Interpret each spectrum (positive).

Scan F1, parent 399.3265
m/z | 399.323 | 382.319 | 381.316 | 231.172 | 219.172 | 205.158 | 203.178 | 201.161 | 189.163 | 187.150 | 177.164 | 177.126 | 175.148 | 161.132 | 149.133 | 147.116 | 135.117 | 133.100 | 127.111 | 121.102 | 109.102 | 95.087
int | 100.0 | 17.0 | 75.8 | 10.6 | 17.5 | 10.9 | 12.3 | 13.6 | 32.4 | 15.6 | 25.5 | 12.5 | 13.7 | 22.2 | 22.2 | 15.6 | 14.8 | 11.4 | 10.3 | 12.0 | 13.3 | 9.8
Formula candidates: C27H43O2+ (54% of fragment height). Assuming C27H43O2+: assigned ions: 381.316 C27H41O+, 205.158 C14H21O+, 189.163 C14H21+, 177.164 C13H21+, 127.111 C8H15O+. Losses from the precursor: H2O to 381.316. Observed at 686 s.

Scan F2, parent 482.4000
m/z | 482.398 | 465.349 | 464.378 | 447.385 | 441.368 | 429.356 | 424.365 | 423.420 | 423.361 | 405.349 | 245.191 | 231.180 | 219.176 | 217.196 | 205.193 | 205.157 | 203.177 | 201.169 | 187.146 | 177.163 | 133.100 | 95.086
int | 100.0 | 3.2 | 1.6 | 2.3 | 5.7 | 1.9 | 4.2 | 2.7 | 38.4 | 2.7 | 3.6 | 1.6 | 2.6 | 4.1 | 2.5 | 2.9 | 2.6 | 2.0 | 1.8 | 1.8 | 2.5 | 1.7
ann | C32H52NO2+ precursor | - | - | - | - | - | - | - | C30H47O+ | - | C17H25O+ | - | - | C16H25+ | - | - | - | - | - | - | - | C7H11+
Best ion formula, uncertain: C32H52NO2+. This ion alone may not settle the call. Observed at 715 s.

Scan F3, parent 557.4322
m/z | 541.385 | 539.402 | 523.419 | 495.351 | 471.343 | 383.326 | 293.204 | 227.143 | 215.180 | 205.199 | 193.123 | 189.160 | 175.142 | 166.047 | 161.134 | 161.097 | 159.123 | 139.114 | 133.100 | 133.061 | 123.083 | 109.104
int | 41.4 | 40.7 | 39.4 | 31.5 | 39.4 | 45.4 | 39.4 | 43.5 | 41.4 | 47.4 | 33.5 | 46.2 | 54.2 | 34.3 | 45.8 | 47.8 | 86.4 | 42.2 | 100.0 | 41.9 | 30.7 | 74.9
Best ion formula, uncertain: C34H57N2O4+. Observed at 694 s.

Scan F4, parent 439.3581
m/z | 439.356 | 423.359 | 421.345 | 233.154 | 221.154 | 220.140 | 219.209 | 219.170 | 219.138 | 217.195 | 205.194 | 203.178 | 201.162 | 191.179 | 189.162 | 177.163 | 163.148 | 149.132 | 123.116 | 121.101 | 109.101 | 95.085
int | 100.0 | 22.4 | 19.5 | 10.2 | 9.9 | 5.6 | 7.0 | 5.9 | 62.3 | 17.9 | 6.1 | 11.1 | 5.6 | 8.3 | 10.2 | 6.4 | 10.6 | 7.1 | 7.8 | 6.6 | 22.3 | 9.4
ann | C30H47O2+ precursor | - | C30H45O+ | C15H21O2+ | C14H21O2+ | - | - | - | C14H19O2+ | C16H25+ | C15H25+ | C15H23+ | - | C14H23+ | - | - | - | - | - | - | C8H13+ | C7H11+
Composition C30H47O2+; not identified further. A better scan would help confirm this. Observed at 728 s.

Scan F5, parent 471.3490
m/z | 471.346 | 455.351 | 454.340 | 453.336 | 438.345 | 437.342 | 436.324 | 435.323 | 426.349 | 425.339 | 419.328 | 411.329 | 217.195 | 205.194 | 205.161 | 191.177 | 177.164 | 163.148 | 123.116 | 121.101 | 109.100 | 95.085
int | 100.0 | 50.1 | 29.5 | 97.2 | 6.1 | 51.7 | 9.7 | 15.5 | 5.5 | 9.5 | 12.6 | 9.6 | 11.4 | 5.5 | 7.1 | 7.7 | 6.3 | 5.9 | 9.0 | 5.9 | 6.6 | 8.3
Likely formula C30H46O4 ([M+H]+, ion C30H47O4+). Observed at 707 s.

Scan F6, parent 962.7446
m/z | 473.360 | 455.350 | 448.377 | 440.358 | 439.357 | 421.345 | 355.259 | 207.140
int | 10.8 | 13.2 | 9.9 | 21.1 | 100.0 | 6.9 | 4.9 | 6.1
ann | C30H49O4+ | C30H47O3+ | C28H50NO3+ | - | C30H47O2+ | C30H45O+ | - | -
Best ion formula, uncertain: C60H100NO8+. This ion alone may not settle the call. Observed at 704 s.

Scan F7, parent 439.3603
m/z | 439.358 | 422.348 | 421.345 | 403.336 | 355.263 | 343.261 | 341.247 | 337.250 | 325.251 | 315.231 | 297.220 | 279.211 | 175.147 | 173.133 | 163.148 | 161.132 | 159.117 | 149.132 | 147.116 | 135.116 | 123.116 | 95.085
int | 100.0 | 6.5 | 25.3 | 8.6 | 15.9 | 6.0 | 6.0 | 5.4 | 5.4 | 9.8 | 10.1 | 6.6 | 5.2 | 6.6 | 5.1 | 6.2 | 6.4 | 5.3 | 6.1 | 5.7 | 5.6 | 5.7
ann | C30H47O2+ precursor | - | C30H45O+ | C30H43+ | C24H35O2+ | - | C23H33O2+ | - | C23H33O+ | C21H31O2+ | C21H29O+ | C21H27+ | - | C13H17+ | - | - | C12H15+ | - | - | - | - | C7H11+
Best ion formula, uncertain: C30H47O2+. Observed at 703 s.

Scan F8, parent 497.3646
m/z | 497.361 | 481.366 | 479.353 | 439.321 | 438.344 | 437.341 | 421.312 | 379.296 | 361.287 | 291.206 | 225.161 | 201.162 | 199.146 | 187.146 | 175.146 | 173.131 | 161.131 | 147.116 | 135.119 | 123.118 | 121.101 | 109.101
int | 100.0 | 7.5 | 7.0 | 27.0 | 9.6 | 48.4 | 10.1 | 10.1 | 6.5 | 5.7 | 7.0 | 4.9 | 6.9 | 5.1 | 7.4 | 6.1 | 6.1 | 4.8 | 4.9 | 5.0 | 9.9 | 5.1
ann | C32H49O4+ precursor | - | C32H47O3+ | C29H43O3+ | - | C30H45O2+ | C29H41O2+ | - | C27H37+ | - | - | - | - | - | - | - | - | - | - | - | - | C8H13+
Composition C32H49O4+; not identified further. A better scan would help confirm this. Observed at 684 s.

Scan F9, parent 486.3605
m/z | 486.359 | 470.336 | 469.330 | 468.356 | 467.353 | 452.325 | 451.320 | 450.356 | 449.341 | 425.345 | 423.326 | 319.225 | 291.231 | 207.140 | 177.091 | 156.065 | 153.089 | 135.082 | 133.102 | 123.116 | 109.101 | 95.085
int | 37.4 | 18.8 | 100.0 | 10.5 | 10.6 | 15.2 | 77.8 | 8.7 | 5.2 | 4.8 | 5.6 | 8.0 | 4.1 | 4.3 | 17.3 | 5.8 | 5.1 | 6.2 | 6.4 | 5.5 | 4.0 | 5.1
ann | C30H48NO4+ precursor | - | C30H45O4+ | - | - | - | C30H43O3+ | - | - | - | C29H43O2+ | C20H31O3+ | C19H31O2+ | - | C11H13O2+ | C7H10NO3+ | - | - | - | - | - | C7H11+
Best ion formula, uncertain: C30H48NO4+. Observed at 688 s.

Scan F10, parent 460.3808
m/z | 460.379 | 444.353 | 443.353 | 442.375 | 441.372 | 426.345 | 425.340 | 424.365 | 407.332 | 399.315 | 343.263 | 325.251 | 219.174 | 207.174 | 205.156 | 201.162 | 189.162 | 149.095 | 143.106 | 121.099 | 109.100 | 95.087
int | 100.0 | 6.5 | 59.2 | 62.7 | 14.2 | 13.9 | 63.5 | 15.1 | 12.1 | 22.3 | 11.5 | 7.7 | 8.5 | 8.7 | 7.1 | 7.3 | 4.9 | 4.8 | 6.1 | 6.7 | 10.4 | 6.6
ann | C29H50NO3+ precursor | - | C29H47O3+ | - | - | - | C29H45O2+ | - | C29H43O+ | C26H41NO2+• | C23H35O2+ | - | C15H23O+ | C14H23O+ | - | - | - | - | C8H15O2+ | - | C8H13+ | -
Best ion formula, uncertain: C29H50NO3+. This ion alone may not settle the call. Observed at 696 s.

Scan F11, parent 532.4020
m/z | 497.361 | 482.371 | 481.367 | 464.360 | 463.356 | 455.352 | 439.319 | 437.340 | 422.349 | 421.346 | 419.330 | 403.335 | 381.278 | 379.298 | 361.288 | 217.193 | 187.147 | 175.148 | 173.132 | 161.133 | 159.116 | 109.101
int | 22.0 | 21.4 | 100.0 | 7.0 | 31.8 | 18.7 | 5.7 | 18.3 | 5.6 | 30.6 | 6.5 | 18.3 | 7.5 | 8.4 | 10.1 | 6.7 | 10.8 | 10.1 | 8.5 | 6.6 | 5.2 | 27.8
Likely formula C32H50O5 ([M+NH4]+, ion C32H54NO5+). Observed at 692 s.

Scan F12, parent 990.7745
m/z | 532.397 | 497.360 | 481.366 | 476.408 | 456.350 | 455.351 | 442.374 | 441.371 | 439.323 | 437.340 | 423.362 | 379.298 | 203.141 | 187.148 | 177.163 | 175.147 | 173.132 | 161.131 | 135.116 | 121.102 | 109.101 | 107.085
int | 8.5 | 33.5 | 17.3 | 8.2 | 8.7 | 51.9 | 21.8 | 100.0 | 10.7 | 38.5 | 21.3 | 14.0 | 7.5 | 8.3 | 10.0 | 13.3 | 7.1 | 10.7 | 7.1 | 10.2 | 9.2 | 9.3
Low-mass fragments fit 173.132 C13H17+, 109.101 C8H13+, 107.085 C8H11+. Observed at 685 s.

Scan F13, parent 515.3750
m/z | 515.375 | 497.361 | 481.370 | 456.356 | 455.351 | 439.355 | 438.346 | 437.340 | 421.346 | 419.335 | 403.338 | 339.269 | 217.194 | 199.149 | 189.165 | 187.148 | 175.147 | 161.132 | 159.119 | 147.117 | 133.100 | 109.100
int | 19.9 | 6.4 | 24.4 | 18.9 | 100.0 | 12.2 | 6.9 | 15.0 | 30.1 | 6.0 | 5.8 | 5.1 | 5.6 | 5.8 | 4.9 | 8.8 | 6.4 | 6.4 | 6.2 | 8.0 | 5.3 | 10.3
ann | C32H51O5+ precursor | C32H49O4+ | - | - | C30H47O3+ | C30H47O2+ | - | C30H45O2+ | C30H45O+ | - | C30H43+ | C24H35O+ | - | - | C14H21+ | C14H19+ | - | - | - | - | - | -
Likely formula C32H50O5 ([M+H]+, ion C32H51O5+). Observed at 690 s.

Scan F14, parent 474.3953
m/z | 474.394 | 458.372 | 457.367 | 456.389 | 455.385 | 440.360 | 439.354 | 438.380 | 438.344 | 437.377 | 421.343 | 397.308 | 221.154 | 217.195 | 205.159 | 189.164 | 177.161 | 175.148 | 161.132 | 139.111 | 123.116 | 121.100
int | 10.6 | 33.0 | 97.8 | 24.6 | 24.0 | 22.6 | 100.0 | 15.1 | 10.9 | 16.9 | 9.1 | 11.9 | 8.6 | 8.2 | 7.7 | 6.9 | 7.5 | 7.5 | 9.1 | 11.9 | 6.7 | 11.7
Composition C30H52NO3+; not identified further. A better scan would help confirm this. Observed at 683 s.

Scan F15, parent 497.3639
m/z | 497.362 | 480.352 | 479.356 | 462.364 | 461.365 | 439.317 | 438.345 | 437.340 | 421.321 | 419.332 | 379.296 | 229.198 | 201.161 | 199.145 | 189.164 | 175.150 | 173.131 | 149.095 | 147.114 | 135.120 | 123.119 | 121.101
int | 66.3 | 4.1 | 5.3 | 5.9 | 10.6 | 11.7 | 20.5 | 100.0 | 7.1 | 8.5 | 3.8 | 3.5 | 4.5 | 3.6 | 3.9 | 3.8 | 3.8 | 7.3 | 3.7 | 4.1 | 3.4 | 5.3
ann | C32H49O4+ precursor | - | - | - | - | - | - | C30H45O2+ | - | C30H43O+ | - | - | - | - | - | - | - | C10H13O+ | - | - | - | -
Composition C32H49O4+; not identified further. A better scan would help confirm this. Observed at 723 s.

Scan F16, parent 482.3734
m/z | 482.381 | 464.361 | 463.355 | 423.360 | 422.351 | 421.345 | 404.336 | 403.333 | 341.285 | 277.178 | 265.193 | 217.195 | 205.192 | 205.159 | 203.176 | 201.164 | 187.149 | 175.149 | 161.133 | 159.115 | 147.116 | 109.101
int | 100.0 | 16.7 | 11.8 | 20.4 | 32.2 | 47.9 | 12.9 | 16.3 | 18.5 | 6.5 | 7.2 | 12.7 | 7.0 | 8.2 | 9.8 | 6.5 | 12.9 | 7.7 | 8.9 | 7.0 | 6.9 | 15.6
Best ion formula, uncertain: C32H49O3+. The selected precursor is its M+1 isotope peak. Observed at 696 s.

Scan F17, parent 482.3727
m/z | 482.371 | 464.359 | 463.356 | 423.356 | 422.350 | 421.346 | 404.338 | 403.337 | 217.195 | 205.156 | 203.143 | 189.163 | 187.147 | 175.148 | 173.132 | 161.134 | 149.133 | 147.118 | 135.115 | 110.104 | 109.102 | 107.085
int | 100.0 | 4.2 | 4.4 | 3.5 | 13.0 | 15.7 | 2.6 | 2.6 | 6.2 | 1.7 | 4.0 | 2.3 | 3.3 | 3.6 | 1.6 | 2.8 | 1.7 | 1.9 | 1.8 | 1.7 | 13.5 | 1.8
Best ion formula, uncertain: C32H49O3+. The selected precursor is its M+1 isotope peak. Observed at 689 s.

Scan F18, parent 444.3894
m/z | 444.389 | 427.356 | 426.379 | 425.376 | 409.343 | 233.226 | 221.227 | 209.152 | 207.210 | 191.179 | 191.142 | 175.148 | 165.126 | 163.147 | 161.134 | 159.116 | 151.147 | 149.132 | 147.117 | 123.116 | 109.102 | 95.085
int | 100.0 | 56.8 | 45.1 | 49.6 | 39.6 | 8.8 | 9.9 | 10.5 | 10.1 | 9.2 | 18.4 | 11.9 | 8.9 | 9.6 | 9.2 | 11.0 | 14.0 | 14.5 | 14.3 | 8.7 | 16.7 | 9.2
Losses from the precursor: H2O to 426.379. Low-mass fragments fit 159.116 C12H15+, 109.102 C8H13+, 95.085 C7H11+. Observed at 715 s.

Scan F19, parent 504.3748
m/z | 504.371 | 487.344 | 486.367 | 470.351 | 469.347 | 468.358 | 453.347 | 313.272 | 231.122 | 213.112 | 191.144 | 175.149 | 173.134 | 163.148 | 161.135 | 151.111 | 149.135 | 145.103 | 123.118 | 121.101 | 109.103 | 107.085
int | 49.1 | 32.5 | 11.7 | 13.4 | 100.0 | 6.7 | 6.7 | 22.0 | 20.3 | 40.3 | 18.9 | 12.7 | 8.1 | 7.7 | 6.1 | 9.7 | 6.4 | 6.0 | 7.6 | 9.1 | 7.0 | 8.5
Unassigned. Observed at 715 s.

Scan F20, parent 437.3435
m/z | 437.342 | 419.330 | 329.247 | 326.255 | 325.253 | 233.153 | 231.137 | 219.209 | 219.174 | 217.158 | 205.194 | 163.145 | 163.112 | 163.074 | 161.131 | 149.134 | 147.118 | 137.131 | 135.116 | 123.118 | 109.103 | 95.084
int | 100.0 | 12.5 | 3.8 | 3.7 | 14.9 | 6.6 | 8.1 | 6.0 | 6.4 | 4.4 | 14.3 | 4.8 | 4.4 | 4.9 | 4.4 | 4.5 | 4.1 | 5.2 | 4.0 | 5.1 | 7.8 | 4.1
ann | C30H45O2+ precursor | C30H43O+ | C22H33O2+ | - | C23H33O+ | C15H21O2+ | C15H19O2+ | - | C15H23O+ | C15H21O+ | C15H25+ | - | C11H15O+ | - | - | - | - | - | - | - | - | -
Composition C30H45O2+; not identified further. A better scan would help confirm this. Observed at 716 s.

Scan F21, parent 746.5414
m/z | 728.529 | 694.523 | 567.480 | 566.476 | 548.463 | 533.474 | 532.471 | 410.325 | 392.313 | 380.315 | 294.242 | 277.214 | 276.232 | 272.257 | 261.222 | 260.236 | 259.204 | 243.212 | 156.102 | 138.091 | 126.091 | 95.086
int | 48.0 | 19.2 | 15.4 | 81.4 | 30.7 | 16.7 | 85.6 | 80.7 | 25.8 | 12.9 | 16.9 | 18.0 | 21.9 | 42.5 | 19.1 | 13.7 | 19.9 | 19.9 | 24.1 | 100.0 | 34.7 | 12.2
ann | C40H74NO10+ | - | - | C34H64NO5+ | - | - | C34H62NO3+ | C24H44NO4+ | - | C23H42NO3+ | C18H32NO2+ | - | C18H30NO+ | C16H34NO2+ | C18H29O+ | - | C18H27O+ | C18H27+ | C8H14NO2+ | C8H12NO+ | C7H12NO+ | C7H11+
Tentatively the lipid HexCer 34:2;O5 (C40H75NO11, [M+H]+). Observed at 709 s.

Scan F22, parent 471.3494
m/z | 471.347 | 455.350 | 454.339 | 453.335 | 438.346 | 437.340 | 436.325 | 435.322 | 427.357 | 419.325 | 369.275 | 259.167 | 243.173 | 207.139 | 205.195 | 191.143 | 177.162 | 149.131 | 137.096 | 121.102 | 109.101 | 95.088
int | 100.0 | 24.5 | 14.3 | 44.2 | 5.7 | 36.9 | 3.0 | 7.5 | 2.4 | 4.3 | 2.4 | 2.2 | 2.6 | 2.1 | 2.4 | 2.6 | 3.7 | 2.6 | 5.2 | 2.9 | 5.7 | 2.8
Likely formula C30H46O4 ([M+H]+, ion C30H47O4+). Observed at 710 s.

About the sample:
Source given for the study: eudicotyledons
Acquired on: Maxis II q-TOF
Preparation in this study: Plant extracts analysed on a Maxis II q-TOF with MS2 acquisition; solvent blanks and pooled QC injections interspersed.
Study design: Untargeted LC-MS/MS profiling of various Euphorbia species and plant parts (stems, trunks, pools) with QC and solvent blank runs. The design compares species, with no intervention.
Data set: Various plant parts
Repository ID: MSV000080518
